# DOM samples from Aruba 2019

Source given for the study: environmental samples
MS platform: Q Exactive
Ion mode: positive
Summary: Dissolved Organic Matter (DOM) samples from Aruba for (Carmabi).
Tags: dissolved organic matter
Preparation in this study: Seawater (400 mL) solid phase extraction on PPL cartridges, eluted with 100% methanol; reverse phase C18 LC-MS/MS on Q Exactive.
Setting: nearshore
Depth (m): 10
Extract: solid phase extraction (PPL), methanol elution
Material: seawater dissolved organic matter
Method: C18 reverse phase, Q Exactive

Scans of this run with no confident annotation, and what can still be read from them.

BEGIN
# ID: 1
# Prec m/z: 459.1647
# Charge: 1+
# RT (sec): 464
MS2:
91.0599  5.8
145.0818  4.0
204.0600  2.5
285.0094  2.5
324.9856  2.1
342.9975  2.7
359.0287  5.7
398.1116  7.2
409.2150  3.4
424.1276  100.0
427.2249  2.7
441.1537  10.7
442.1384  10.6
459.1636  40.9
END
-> Mass differences fit NH3 to 442.1384, H2O + NH3 to 424.1276.

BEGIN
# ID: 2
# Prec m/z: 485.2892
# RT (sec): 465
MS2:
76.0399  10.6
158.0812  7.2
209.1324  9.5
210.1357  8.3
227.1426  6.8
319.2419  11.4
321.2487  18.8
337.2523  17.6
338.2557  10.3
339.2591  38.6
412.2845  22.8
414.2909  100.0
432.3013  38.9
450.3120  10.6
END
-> Ion formula probably C29H41O6+. The call may need more than this one scan. Some main peaks are unassigned, so the spectrum may be mixed.

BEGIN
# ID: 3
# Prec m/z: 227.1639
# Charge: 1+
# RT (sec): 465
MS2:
81.0704  22.2 <C6H9+>
85.0653  18.4 <C5H9O+>
93.0703  16.9 <C7H9+>
95.0860  17.7 <C7H11+>
107.0859  26.7 <C8H11+>
121.1014  16.5 <C9H13+>
133.1013  49.0 <C10H13+ (loss of C3H10O3)>
147.1168  21.0 <C11H15+ (loss of C2H8O3)>
149.1325  91.5 <C11H17+ (loss of C2H6O3)>
151.1117  16.7 <C10H15O+ (loss of C3H8O2)>
163.1481  83.3 <C12H19+ (loss of CH2O2 + H2O)>
173.1325  30.5 <C13H17+ (loss of 3 H2O)>
191.1431  58.2 <C13H19O+ (loss of 2 H2O)>
209.1533  100.0 <C13H21O2+ (loss of H2O)>
END
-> C13H23O3+; most likely C13H22O3 as [M+H]+. No structure assigned. (p = 0.87).
Ranked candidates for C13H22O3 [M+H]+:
- tridecane-2,7,12-trione, CC(=O)CCCCC(=O)CCCCC(C)=O (0.21)
- not listed (0.79)

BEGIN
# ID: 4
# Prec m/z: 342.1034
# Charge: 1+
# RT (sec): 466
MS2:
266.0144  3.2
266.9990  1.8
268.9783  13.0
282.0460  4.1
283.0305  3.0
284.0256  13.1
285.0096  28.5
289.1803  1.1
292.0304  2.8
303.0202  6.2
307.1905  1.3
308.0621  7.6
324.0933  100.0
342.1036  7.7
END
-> Tentative formulas, best first: C21H13FN3O+ (score 0.13, explains 51%); C15H21ClN3O2S+ (score 0.08, explains 51%). Mass differences fit H2O to 324.0933.

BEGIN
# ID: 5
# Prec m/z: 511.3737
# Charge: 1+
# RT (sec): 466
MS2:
76.0400  6.8 <C2H6NO2+>
158.0810  6.6 <C7H12NO3+>
199.1477  5.0 <C15H19+>
209.1327  12.6 <C16H17+>
213.1640  6.4 <C16H21+>
225.1645  3.9
227.1431  9.6 <C16H19O+>
227.1786  4.6
319.2421  20.7
337.2525  43.6
412.2846  100.0 <C26H38NO3+ (loss of C2H13NO3)>
430.2953  44.7 <C26H40NO4+ (loss of C2H11NO2)>
448.3058  11.9 <C26H42NO5+ (loss of C2H9NO)>
466.3151  7.6
END
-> C28H51N2O6+; most likely C28H47NO6 as [M+NH4]+. No structure assigned. Likely class: Steroids and steroid derivatives. (p = 0.83).
Ranked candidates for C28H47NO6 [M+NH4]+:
- CCOC(=O)CNC(=O)CCC(C)C1CCC2C3C(O)CC4CC(O)CCC4(C)C3CC(O)C12C (0.30)
- not listed (0.70)

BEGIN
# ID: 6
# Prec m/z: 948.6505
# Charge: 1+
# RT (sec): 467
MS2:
76.0400  3.5
158.0812  5.9 <C7H12NO3+>
199.1485  3.7
209.1326  8.9 <C16H17+>
213.1640  4.2 <C16H21+>
227.1433  6.9 <C16H19O+>
227.1786  3.3
241.1951  2.6
319.2422  18.3 <C24H31+>
337.2525  40.5 <C24H33O+>
412.2847  100.0 <C26H38NO3+>
430.2953  59.2 <C26H40NO4+>
448.3060  28.5 <C26H42NO5+>
466.3165  43.1 <C26H44NO6+>
END
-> [2M+NH4]+ of C26H43NO6; best candidate, uncertain: glycocholic acid, CC(CCC(=O)NCC(=O)O)C1CCC2C3C(O)CC4CC(O)CCC4(C)C3CC(O)C12C. Likely class: Steroids and steroid derivatives. This ion alone may not settle the call. (p = 0.65)

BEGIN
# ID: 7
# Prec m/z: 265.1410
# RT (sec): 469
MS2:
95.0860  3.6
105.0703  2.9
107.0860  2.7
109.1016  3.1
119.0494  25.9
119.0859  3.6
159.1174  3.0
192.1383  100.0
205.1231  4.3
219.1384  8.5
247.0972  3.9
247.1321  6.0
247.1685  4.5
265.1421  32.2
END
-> Ion formula probably C13H22NaO4+. Some main peaks are unassigned, so the spectrum may be mixed.

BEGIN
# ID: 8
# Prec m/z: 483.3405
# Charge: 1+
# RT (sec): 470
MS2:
76.0400  8.5 <C2H6NO2+>
117.0914  9.1 <C6H13O2+>
126.0220  22.7
158.0812  9.0 <C7H12NO3+>
209.1325  13.5 <C16H17+>
213.1631  7.6
227.1432  12.4 <C16H19O+>
319.2419  23.2 <C24H31+>
337.2525  44.1 <C24H33O+>
340.2718  8.8
412.2847  100.0 <C26H38NO3+ (loss of H9NO3)>
430.2951  34.9 <C26H40NO4+ (loss of 2 H2O + NH3)>
448.3056  9.6 <C26H42NO5+ (loss of H2O + NH3)>
465.2864  31.6
END
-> Likely glycocholic acid, CC(CCC(=O)NCC(=O)O)C1CCC2C3C(O)CC4CC(O)CCC4(C)C3CC(O)C12C or a close isomer (C26H43NO6, [M+NH4]+). Likely class: Steroids and steroid derivatives. (p = 0.89).
Ranked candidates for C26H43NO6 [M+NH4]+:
- glycohyocholic acid, CC(CCC(=O)NCC(=O)O)C1CCC2C3C(O)C(O)C4CC(O)CCC4(C)C3CCC12C (0.05)
- glycocholic acid, CC(CCC(=O)NCC(=O)O)C1CCC2C3C(O)CC4CC(O)CCC4(C)C3CC(O)C12C (0.05)
- CC(CCC(=O)NCC(=O)O)C1CCC2C3(O)CCC4CC(O)CCC4(C)C3CC(O)C12C (0.04)
- not listed (0.86)

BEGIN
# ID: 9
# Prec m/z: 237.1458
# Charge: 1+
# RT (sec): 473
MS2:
81.0705  5.2 <C6H9+>
95.0859  8.4 <C7H11+>
107.0857  6.2 <C8H11+>
109.1015  7.0 <C8H13+>
119.0493  6.1
121.1013  6.4 <C9H13+>
133.1012  5.3 <C10H13+>
159.1168  6.2 <C12H15+ (loss of H7NaO3)>
161.1327  5.0 <C12H17+ (loss of H5NaO3)>
173.1324  5.2
191.1425  5.7
192.1381  11.9
219.1380  10.1
237.1465  100.0 <C12H22NaO3+ precursor>
END
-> Ion formula probably C12H22NaO3+. The call may need more than this one scan. (p = 0.77)

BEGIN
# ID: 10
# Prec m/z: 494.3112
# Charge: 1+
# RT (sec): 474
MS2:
76.0399  12.3 <C2H6NO2+>
95.0861  11.4 <C7H11+>
109.1015  11.9 <C8H13+>
159.1170  11.3 <C12H15+>
199.1486  11.8 <C15H19+>
209.1325  21.1 <C16H17+>
213.1641  16.3 <C16H21+>
227.1435  16.0 <C16H19O+>
227.1794  12.3 <C17H23+>
319.2415  34.5
337.2513  59.2
412.2848  100.0 <C26H38NO3+ (loss of CH6O4)>
430.2952  10.5 <C26H40NO4+ (loss of CH2O2 + H2O)>
476.2196  17.2
END
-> C27H44NO7+; most likely C27H43NO7 as [M+H]+. No structure assigned. Likely class: Steroids and steroid derivatives. (p = 0.84).
Ranked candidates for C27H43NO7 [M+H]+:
- CC(CCC(=O)NCC(=O)O)C1CCC2C3C(O)CC4CC(OC=O)CCC4(C)C3CC(O)C12C (in silico) (0.07)
- CC(CCC(=O)NCC(=O)O)C1CCC2C3C(OC=O)CC4CC(O)CCC4(C)C3CC(O)C12C (in silico) (0.03)
- not listed (0.90)

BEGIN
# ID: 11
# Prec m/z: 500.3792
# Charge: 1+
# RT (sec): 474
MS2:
81.0706  4.5 <C6H9+>
85.0654  5.4 <C5H9O+>
87.0447  6.7 <C4H7O2+>
89.0603  7.2 <C4H9O2+ (*COC(C)CO)>
97.0655  5.0 <C6H9O+>
99.0809  13.0 <C6H11O+>
101.0967  5.0 <C6H13O+>
115.0757  27.2 <C6H11O2+>
117.0913  100.0 <C6H13O2+>
157.1227  6.1 <C9H17O2+>
175.1330  45.5 <C9H19O3+>
233.1750  19.5 <C12H25O4+>
291.2163  4.8
483.3503  7.9
END
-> Likely PPG (8), CC(O)COC(C)COC(C)COC(C)COC(C)COC(C)COC(C)COC(C)CO (C24H50O9, [M+NH4]+). (p = 0.75).
Ranked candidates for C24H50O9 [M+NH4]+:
- PPG (8), CC(O)COC(C)COC(C)COC(C)COC(C)COC(C)COC(C)COC(C)CO (0.75)
- OCCCOCCCOCCCOCCCOCCCOCCCOCCCOCCCO (0.05)
- CC(O)COC(C)COC(C)COC(C)COCC(C)OCC(C)OCC(C)OCC(C)O (0.04)
- not listed (0.16)

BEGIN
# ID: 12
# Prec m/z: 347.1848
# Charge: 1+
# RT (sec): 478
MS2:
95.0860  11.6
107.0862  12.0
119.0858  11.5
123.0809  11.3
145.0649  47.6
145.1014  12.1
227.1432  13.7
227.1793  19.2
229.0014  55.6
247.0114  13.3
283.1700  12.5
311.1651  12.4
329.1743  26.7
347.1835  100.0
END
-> Mass differences fit H2O to 329.1743, 2 H2O to 311.1651, CH2O2 + H2O to 283.1700. Low-mass fragments fit 145.1014 C11H13+, 123.0809 C8H11O+, 119.0858 C9H11+, 107.0862 C8H11+, 95.0860 C7H11+.

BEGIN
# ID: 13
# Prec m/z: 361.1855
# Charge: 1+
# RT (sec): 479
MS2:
95.0860  60.3 <C7H11+>
107.0859  57.9 <C8H11+>
109.0651  48.6 <C7H9O+>
109.1014  67.9 <C8H13+>
111.0444  97.0 <C6H7O2+>
119.0860  60.6 <C9H11+>
121.1014  63.7 <C9H13+>
129.0549  79.6 <C6H9O3+>
143.0706  52.1 <C7H11O3+>
145.1014  53.8 <C11H13+>
161.0813  89.0 <C7H13O4+>
215.1268  100.0
343.1527  54.9
343.1898  58.2
END
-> C17H29O8+; most likely C17H28O8 as [M+H]+. No structure assigned. (p = 0.80)

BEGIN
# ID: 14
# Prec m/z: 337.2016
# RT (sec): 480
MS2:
94.0656  15.7 <C6H8N+>
95.0496  2.0
95.0860  2.1
107.0859  2.3
109.1017  1.9
119.0606  15.0 <C7H7N2+>
121.1014  2.2
195.0918  5.6 <C13H11N2+>
212.1182  100.0 <C13H14N3+>
238.0974  4.1 <C14H12N3O+ (loss of C6H13N)>
273.1014  1.9
275.1988  2.1
301.2155  2.1
337.2007  19.7 <C20H25N4O+ precursor>
END
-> C20H25N4O+; most likely C20H24N4O as [M+H]+. No structure assigned. (p = 0.81).
Ranked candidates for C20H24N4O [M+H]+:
- O=C(NC(=Nc1ccccc1)Nc1ccccc1)NC1CCCCC1 (in silico) (0.19)
- not listed (0.81)

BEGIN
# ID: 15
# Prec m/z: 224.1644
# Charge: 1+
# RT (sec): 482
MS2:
113.9640  9.0
120.0891  3.3
136.0756  2.9 <C8H10NO+ (loss of C5H12O)>
141.9593  5.8
148.1202  4.1
152.1068  4.4 <C9H14NO+ (loss of C4H8O)>
155.9744  3.2
159.9690  5.9
163.0995  2.8
164.1067  19.0 <C10H14NO+ (loss of C3H8O)>
178.1231  3.6 <C11H16NO+ (loss of C2H6O)>
188.1514  4.4
206.1538  61.7 <C13H20NO+ (loss of H2O)>
224.1644  100.0 <C13H22NO2+ precursor>
END
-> C13H22NO2+; most likely C13H21NO2 as [M+H]+. No structure assigned. (p = 0.83)

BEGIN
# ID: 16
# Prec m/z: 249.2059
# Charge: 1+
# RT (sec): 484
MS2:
97.1014  22.7 <C7H13+>
105.0704  21.3 <C8H9+>
107.0860  22.2 <C8H11+>
109.1015  27.6 <C8H13+>
115.1121  100.0 <C7H15O+>
117.0912  80.6 <C6H13O2+>
119.0857  28.5 <C9H11+>
133.1017  21.8 <C10H13+>
147.1170  30.5 <C11H15+>
161.1327  22.5 <C12H17+ (loss of CH12O4)>
173.1537  90.7 <C10H21O2+ (loss of C3H8O2)>
189.1274  40.2
203.1436  23.9
231.1378  59.4
END
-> C13H29O4+; most likely C13H28O4 as [M+H]+. No structure assigned. Likely class: Organooxygen compounds. (p = 0.80)

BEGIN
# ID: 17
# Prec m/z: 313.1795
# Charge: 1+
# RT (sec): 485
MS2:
81.0705  33.6 <C6H9+>
85.1017  22.1 <C6H13+>
93.0704  29.5 <C7H9+>
95.0860  31.5 <C7H11+>
107.0859  23.9 <C8H11+>
109.1015  19.1 <C8H13+>
111.0808  20.9 <C7H11O+>
121.1015  42.7 <C9H13+>
139.1117  25.0 <C9H15O+>
141.1275  25.5 <C9H17O+>
147.1169  19.0 <C11H15+>
277.2159  66.6
295.2267  100.0
313.1800  38.2 <C20H25O3+ precursor>
END
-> Ion formula probably C20H25O3+. (p = 0.56)

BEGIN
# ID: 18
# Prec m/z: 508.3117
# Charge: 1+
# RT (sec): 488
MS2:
83.0498  5.3 <C5H7O+>
101.0602  25.3 <C5H9O2+>
111.0444  40.2 <C6H7O2+>
129.0548  59.5 <C6H9O3+>
135.0807  3.4
147.0653  47.4 <C6H11O4+>
183.1017  16.4 <C10H15O3+>
201.1122  100.0 <C10H17O4+ (*C(=O)CCCCC(=O)OCCCCO)>
209.1171  4.4 <C12H17O3+>
255.1581  2.6
311.1487  3.1
329.1593  16.0
347.1699  2.7
401.2159  10.9
END
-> Likely O=C(CCCCC(=O)OCCCCOC(=O)CCCCC(=O)OCCCCO)OCCCCO (C24H42O10, [M+NH4]+). (p = 0.78).
Ranked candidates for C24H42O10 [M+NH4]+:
- O=C(CCCCC(=O)OCCCCOC(=O)CCCCC(=O)OCCCCO)OCCCCO (0.78)
- not listed (0.22)

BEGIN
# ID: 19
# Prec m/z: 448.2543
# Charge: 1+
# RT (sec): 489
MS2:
85.0291  8.0 <C4H5O2+>
101.0603  5.8 <C5H9O2+>
111.0444  19.2 <C6H7O2+>
127.0393  5.3 <C6H7O3+>
129.0549  13.5 <C6H9O3+>
145.0496  100.0 <C6H9O4+>
147.0652  7.9 <C6H11O4+>
199.0966  30.3 <C10H15O4+>
215.1274  15.3 <C11H19O4+>
217.1068  20.8 <C10H17O5+>
309.1329  8.6
327.1446  6.5
345.1560  8.3 <C16H25O8+>
413.2178  19.9 <C21H33O8+ (loss of H2O + NH3)>
END
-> C21H38NO9+; most likely C21H34O9 as [M+NH4]+. No structure assigned. (p = 0.77)

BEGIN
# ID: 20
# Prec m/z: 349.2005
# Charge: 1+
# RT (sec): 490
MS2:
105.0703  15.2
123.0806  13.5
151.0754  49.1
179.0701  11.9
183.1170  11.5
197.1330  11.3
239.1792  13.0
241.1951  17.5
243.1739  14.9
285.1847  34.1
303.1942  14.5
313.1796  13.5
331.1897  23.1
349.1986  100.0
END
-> Mass differences fit H2O to 331.1897, 2 H2O to 313.1796, CH2O2 + H2O to 285.1847. Low-mass fragments fit 123.0806 C8H11O+, 105.0703 C8H9+.

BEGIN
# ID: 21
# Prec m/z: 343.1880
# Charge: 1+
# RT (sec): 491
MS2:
83.0861  38.7 <C6H11+>
89.0602  11.8 <C4H9O2+>
98.9846  100.0 <H4O4P+>
101.0965  34.3 <C6H13O+>
125.0000  33.2 <C2H6O4P+>
143.0105  79.8 <C2H8O5P+>
145.1223  2.4
169.0261  5.8 <C4H10O5P+>
187.0366  8.2 <C4H12O6P+>
199.0730  24.9 <C6H16O5P+>
225.0889  2.7
243.0992  83.3 <C8H20O6P+>
299.1615  3.1
343.1872  13.9 <C14H32O7P+ precursor>
END
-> [M+H]+ of C14H31O7P; best candidate, uncertain: bis(2-butoxyethyl) 2-hydroxyethyl phosphate, CCCCOCCOP(=O)(OCCO)OCCOCCCC. (p = 0.63).
Ranked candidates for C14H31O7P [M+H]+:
- bis(2-butoxyethyl) 2-hydroxyethyl phosphate, CCCCOCCOP(=O)(OCCO)OCCOCCCC (0.63)
- CCCCOCCOCCOP(=O)(O)OCCOCCCC (in silico) (0.05)
- not listed (0.32)

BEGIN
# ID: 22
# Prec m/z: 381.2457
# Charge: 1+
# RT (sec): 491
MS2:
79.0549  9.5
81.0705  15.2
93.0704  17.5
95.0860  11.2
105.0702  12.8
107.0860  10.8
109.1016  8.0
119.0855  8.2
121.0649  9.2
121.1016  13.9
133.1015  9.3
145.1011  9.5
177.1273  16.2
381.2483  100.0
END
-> Low-mass fragments fit 145.1011 C11H13+, 133.1015 C10H13+, 121.1016 C9H13+, 121.0649 C8H9O+, 119.0855 C9H11+, 109.1016 C8H13+, 107.0860 C8H11+, 105.0702 C8H9+, 95.0860 C7H11+, 93.0704 C7H9+.

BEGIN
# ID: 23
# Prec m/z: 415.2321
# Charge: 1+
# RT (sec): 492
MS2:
83.0498  20.5 <C5H7O+>
101.0602  50.8 <C5H9O2+>
111.0444  100.0 <C6H7O2+>
129.0548  93.7 <C6H9O3+>
133.1011  3.4
147.0653  56.5 <C6H11O4+>
151.1121  3.4
179.1067  7.9 <C11H15O2+>
183.1019  14.7 <C10H15O3+>
197.1173  7.3 <C11H17O3+>
201.1122  57.3 <C10H17O4+>
215.1279  30.4 <C11H19O4+>
269.1747  3.6
415.2335  68.0 <C21H35O8+ precursor>
END
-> C21H35O8+; most likely C21H34O8 as [M+H]+. No structure assigned. (p = 0.84)

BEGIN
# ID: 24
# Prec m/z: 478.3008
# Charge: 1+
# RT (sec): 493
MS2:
83.0498  4.0
101.0600  10.0 <C5H9O2+>
109.0652  2.6
111.0444  20.2 <C6H7O2+>
121.1012  2.7
129.0549  28.2 <C6H9O3+>
147.0652  20.7 <C6H11O4+>
183.1017  5.1 <C10H15O3+>
201.1123  35.7 <C10H17O4+>
215.1277  30.8 <C11H19O4+>
287.1860  7.0 <C15H27O5+>
329.1600  4.5
415.2329  100.0 <C21H35O8+ (loss of C2H9NO)>
478.3005  12.1 <C23H44NO9+ precursor>
END
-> C23H44NO9+; most likely C23H40O9 as [M+NH4]+. No structure assigned. (p = 0.87)

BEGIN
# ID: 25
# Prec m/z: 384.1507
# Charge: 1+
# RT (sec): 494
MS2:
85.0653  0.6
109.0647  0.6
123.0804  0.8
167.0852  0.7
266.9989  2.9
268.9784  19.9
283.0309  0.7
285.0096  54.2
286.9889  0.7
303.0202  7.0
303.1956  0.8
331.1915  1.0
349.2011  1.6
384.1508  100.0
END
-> Reads as siloxane background ion. (p = 0.95)

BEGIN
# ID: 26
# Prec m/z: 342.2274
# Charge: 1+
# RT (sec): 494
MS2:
76.0400  44.3 <C2H6NO2+>
95.0860  78.7 <C7H11+>
97.1017  46.1 <C7H13+>
123.0806  32.6 <C8H11O+>
125.0963  63.9 <C8H13O+>
171.1017  38.2 <C9H15O3+>
175.1482  30.9 <C13H19+>
182.1177  50.0 <C10H16NO2+>
189.1122  100.0 <C9H17O4+>
193.1587  34.9 <C13H21O+>
200.1283  36.1 <C10H18NO3+>
228.1232  35.0 <C11H18NO4+>
249.1849  72.7 <C16H25O2+ (loss of C2H7NO3)>
268.1906  38.4 <C15H26NO3+ (loss of C3H6O2)>
END
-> Tentatively the lipid FA 16:2;O2 amide of glycine (C18H31NO5, [M+H]+). (p = 0.55)

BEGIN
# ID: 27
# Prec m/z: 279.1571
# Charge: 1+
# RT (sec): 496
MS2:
93.0705  5.4 <C7H9+>
95.0861  6.0 <C7H11+>
123.0807  10.0 <C8H11O+>
133.1013  6.5 <C10H13+>
139.0754  5.3 <C8H11O2+>
149.0235  8.0
159.1170  5.3 <C12H15+>
163.0755  8.6
173.1324  6.0 <C13H17+>
181.0862  8.0 <C10H13O3+ (loss of C4H11NaO)>
221.1513  23.6 <C12H22NaO2+ (loss of C2H2O2)>
233.1537  7.8
261.1483  8.1
279.1571  100.0 <C14H24NaO4+ precursor>
END
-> Ion formula probably C14H24NaO4+. This scan alone may not settle the call. (p = 0.72)

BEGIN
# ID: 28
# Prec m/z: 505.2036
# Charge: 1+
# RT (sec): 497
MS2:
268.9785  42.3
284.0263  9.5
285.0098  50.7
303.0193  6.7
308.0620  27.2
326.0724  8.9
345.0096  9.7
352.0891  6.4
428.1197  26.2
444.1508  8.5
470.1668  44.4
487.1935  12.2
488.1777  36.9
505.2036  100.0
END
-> Tentative formulas, best first: C21H33N2O12+ (score 0.36, explains 80%). Mass differences fit NH3 to 488.1777, H2O to 487.1935, H2O + NH3 to 470.1668.

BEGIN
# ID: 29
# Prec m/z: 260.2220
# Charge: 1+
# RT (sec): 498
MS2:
81.0705  2.2
85.1018  1.5
88.0763  54.7 <C4H10NO+>
95.0861  2.9
106.0867  100.0 <C4H12NO2+ (*N(CCO)CCO)>
113.0601  1.8
113.0965  1.1
127.0756  1.6
199.1693  29.1 <C12H23O2+ (loss of C2H7NO)>
242.2115  4.7 <C14H28NO2+ (loss of H2O)>
260.2184  12.9
END
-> Likely N,N-bis(2-hydroxyethyl)decanamide, CCCCCCCCCC(=O)N(CCO)CCO (C14H29NO3, [M+H]+). (p = 0.77).
Ranked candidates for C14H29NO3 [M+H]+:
- N,N-bis(2-hydroxyethyl)decanamide, CCCCCCCCCC(=O)N(CCO)CCO (0.77)
- not listed (0.23)
